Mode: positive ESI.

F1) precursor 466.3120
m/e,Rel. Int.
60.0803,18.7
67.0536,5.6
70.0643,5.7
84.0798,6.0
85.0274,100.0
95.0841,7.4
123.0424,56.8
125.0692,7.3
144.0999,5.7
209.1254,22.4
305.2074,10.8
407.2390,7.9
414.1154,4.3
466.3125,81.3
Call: Best ion formula, uncertain: C24H45NNaO6+. This ion alone may not settle the call. Elutes at 340 s.
Peak assignments: 60.0803: C3H10N+; 67.0536: C5H7+; 70.0643: C4H8N+; 84.0798: C5H10N+; 85.0274: C4H5O2+; 123.0424: C5H8NaO2+; 305.2074: C17H30NaO3+; 407.2390: C21H36NaO6+ (C3H9N lost); 466.3125: C24H45NNaO6+ (precursor)

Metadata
Source: Mus musculus
Acquired on: Q Exactive
Sample: material: feces; method: Q Exactive; strain: C57BL/6J
Title: Hyperglycemic Gut Antibiotic Resilience
